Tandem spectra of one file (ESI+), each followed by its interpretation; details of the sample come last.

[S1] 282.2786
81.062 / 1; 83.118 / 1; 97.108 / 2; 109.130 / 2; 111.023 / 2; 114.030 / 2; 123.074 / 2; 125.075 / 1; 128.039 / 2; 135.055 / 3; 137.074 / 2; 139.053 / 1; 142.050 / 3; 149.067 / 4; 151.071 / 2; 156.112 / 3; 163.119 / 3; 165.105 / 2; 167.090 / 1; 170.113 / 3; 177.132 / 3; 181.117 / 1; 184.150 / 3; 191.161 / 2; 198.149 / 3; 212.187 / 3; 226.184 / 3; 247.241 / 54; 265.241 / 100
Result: Composition C18H36NO+; not identified further. This scan alone may not settle the call. It comes off at 3161 s.

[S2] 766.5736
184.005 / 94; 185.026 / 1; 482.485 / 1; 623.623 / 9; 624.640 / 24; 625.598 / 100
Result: Ion formula probably C44H81NO7P+. Much of the strong signal is not assigned to this ion. It comes off at 3175 s.

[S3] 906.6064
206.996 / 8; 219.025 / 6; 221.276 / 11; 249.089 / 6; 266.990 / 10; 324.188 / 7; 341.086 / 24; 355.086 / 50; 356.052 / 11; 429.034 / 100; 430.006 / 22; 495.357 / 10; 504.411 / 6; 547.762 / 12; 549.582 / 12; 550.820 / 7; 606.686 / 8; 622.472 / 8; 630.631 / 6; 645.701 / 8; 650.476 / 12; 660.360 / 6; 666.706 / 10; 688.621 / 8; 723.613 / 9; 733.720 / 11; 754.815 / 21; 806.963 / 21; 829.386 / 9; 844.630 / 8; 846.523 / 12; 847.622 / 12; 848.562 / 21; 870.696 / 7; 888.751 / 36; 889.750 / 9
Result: Ion formula probably C47H89NO13P+. This ion alone may not settle the call. It comes off at 3130 s.

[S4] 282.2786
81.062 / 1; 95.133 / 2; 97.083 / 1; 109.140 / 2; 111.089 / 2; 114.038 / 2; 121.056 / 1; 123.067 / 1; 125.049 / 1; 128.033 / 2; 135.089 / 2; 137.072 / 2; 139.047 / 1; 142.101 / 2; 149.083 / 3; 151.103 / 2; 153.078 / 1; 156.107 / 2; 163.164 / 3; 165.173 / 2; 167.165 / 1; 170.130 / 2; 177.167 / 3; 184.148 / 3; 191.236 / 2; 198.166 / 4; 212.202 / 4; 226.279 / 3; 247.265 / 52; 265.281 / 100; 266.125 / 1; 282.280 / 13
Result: Ion formula probably C18H36NO+. Much of the strong signal is not assigned to this ion. It comes off at 3101 s.

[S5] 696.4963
91.054 / 46 C7H7+; 93.070 / 38 C7H9+; 95.085 / 36 C7H11+; 97.065 / 11 C6H9O+; 105.070 / 40 C8H9+; 107.085 / 24 C8H11+; 109.101 / 16 C8H13+; 117.070 / 16 C9H9+; 119.086 / 56 C9H11+; 121.101 / 30 C9H13+; 123.080 / 8 C8H11O+; 123.117 / 7 C9H15+; 129.055 / 37 C6H9O3+; 129.070 / 9 C10H9+; 131.086 / 20 C10H11+; 133.101 / 36 C10H13+; 135.117 / 13 C10H15+; 137.096 / 5 C9H13O+; 143.086 / 9 C11H11+; 145.101 / 15 C11H13+; 146.982 / 10; 147.117 / 19 C11H15+; 149.132 / 6 C11H17+; 157.101 / 16 C12H13+; 159.117 / 7 C12H15+; 161.133 / 11 C12H17+; 171.117 / 13 C13H15+; 175.148 / 9 C13H19+; 185.133 / 10 C14H17+; 187.148 / 5 C14H19+; 203.180 / 37 C15H23+; 238.253 / 100 C16H32N+; 256.264 / 9 C16H34NO+; 269.226 / 10 C20H29+; 336.230 / 48 C16H35NO4P+; 361.274 / 65 C23H37O3+
Result: Likely formula C39H70NO7P ([M+H]+, ion C39H71NO7P+). It comes off at 3107 s.

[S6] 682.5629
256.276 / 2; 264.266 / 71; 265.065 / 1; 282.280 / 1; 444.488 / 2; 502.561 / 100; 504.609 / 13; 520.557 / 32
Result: Reads as inorganic or metal-containing ion. It comes off at 3138 s.

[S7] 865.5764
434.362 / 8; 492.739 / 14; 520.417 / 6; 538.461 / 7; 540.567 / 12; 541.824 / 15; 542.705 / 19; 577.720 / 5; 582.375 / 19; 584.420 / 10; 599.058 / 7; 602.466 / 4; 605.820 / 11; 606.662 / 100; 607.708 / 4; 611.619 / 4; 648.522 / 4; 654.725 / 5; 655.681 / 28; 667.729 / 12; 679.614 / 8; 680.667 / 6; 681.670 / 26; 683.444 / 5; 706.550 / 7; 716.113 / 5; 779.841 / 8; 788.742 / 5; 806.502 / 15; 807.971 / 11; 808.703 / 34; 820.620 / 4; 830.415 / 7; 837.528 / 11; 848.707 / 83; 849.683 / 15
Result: Ion formula probably C45H86O13P+. This ion alone may not settle the call. Much of the strong signal is not assigned to this ion. It comes off at 3149 s.

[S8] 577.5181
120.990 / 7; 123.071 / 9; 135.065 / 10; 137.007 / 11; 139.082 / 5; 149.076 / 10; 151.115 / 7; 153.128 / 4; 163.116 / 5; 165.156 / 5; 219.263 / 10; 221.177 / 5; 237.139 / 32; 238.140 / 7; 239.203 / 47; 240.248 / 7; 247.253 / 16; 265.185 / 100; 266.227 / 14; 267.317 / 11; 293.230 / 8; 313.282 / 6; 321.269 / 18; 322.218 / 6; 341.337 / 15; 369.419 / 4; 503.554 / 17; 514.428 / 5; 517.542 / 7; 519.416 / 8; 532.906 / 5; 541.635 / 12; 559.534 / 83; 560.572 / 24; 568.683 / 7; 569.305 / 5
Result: Composition C37H69O4+; not identified further. This scan alone may not settle the call. It comes off at 3109 s.

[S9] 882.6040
183.995 / 100; 221.928 / 6; 286.899 / 8; 303.265 / 5; 360.203 / 7 C17H30NO7+; 361.113 / 7; 368.300 / 5; 547.322 / 3; 550.400 / 5; 554.398 / 5; 568.505 / 6; 578.502 / 10; 580.197 / 3; 603.850 / 3; 613.836 / 9; 617.854 / 4; 619.272 / 5; 627.147 / 12; 627.835 / 7; 653.724 / 3; 683.576 / 13 C41H80O5P+ loss of C4H9NO8; 732.869 / 4; 755.524 / 3; 770.662 / 7; 784.663 / 5; 788.941 / 3; 795.477 / 36; 796.649 / 8; 822.381 / 7; 823.730 / 5; 829.740 / 6; 847.644 / 15; 853.264 / 16; 864.620 / 18; 865.716 / 4; 871.770 / 5
Result: Ion formula probably C45H89NO13P+. This ion alone may not settle the call. It comes off at 3133 s.

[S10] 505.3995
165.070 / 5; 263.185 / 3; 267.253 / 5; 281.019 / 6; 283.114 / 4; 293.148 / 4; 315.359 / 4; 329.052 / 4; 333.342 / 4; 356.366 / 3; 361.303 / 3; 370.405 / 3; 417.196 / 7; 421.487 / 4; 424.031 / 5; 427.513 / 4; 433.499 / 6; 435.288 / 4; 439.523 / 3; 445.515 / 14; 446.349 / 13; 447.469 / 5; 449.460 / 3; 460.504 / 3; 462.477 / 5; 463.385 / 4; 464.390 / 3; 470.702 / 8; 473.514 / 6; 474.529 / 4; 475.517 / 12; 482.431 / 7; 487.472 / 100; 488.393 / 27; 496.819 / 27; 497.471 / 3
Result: Ion formula probably C30H53N2O4+. This scan alone may not settle the call. It comes off at 3119 s.

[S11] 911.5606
264.996 / 1; 282.994 / 58; 627.399 / 2; 629.635 / 26; 650.989 / 3; 651.628 / 100 C42H83O4+; 669.630 / 6
Result: Likely formula C47H85O13P ([M+Na]+, ion C47H85NaO13P+). This scan alone may not settle the call. It comes off at 3096 s.

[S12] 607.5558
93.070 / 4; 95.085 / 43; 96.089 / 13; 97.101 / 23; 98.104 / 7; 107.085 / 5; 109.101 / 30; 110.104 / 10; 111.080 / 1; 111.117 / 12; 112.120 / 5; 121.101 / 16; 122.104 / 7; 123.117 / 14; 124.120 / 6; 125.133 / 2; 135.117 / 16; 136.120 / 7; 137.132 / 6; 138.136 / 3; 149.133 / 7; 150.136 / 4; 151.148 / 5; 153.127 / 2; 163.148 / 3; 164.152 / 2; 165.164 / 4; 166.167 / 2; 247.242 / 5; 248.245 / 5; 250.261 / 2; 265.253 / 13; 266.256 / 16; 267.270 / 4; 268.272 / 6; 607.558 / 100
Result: Ion formula probably C39H73O4+. It comes off at 3147 s.

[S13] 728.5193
95.085 / 1; 109.101 / 1; 146.982 / 100 C2H5NaO4P+; 184.074 / 5; 211.206 / 2; 239.237 / 2; 413.207 / 4; 441.238 / 3; 450.298 / 1; 478.331 / 1; 523.472 / 55; 545.454 / 63; 669.447 / 25 C35H67NaO8P+ loss of C3H9N; 728.520 / 10 C38H76NNaO8P+ (precursor)
Result: Likely formula C38H76NO8P ([M+Na]+, ion C38H76NNaO8P+). It comes off at 3110 s.

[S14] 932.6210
283.018 / 2; 286.956 / 15; 307.259 / 3; 364.395 / 10 C25H50N+; 383.356 / 5; 522.478 / 5; 589.706 / 3; 590.785 / 3; 593.620 / 4; 605.881 / 9; 627.759 / 4; 628.655 / 3; 632.866 / 3; 650.264 / 4; 652.291 / 2; 655.744 / 24; 664.684 / 3; 669.703 / 5; 676.599 / 3; 690.678 / 2; 712.131 / 2; 732.757 / 17; 744.649 / 5 C47H86NO5+ loss of C2H5O8P; 746.595 / 100 C45H80NO7+ loss of C4H11O6P; 747.641 / 9 C47H88O4P+ loss of C2H3NO9; 751.490 / 5; 754.779 / 6; 762.767 / 3; 763.696 / 2; 813.823 / 4; 872.544 / 5; 874.711 / 5; 894.212 / 2; 896.620 / 3; 914.814 / 4; 915.740 / 6
Result: Ion formula probably C49H91NO13P+. It comes off at 3140 s.

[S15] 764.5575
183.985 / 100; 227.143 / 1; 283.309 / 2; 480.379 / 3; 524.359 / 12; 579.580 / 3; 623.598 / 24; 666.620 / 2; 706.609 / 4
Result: Ion formula probably C44H79NO7P+. This scan alone may not settle the call. Much of the strong signal is not assigned to this ion. It comes off at 3141 s.

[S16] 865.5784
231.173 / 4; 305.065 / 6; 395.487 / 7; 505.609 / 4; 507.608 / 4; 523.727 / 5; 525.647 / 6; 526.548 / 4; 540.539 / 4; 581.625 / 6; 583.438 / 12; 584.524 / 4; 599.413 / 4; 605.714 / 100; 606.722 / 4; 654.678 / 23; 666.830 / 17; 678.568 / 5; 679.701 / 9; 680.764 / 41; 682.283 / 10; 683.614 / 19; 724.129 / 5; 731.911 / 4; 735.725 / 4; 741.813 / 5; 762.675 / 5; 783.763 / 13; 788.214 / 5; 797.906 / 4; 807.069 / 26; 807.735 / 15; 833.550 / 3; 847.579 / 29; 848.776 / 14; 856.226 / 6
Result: Ion formula probably C45H86O13P+. This ion alone may not settle the call. Much of the strong signal is not assigned to this ion. It comes off at 3180 s.

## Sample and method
Sample origin: Homo sapiens
Instrument: LTQ Orbitrap Velos
Study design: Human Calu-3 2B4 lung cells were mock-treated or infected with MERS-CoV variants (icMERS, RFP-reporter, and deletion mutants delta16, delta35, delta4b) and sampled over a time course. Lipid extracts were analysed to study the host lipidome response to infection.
Time: 7 hours
Treatment: icMERS-CoV infection
Method: lipidomics, positive mode
Material: Calu-3 2B4 cells
Dataset: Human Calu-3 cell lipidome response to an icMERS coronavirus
